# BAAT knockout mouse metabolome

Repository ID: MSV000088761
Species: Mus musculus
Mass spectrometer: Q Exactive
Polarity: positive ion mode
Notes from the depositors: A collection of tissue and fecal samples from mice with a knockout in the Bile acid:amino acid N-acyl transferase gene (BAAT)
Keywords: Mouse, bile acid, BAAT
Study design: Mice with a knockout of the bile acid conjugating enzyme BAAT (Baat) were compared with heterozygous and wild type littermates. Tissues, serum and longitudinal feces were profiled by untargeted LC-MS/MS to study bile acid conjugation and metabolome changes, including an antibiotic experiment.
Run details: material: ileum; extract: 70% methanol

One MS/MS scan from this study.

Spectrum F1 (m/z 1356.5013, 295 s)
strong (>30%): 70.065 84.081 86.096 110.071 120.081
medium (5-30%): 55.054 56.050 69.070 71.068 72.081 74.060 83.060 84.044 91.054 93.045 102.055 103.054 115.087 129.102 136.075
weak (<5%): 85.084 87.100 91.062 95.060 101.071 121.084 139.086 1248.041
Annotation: Fragments with one fitting formula: 136.075 C8H10NO+, 129.102 C6H13N2O+, 120.081 C8H10N+, 115.087 C5H11N2O+, 110.071 C5H8N3+, 103.054 C8H7+, 102.055 C4H8NO2+, 93.045 C5H5N2+, 91.054 C7H7+, 86.096 C5H12N+, 84.081 C5H10N+, 84.044 C4H6NO+, 83.060 C4H7N2+, 74.060 C3H8NO+, 72.081 C4H10N+, 70.065 C4H8N+, 69.070 C5H9+, 56.050 C3H6N+, 55.054 C4H7+.
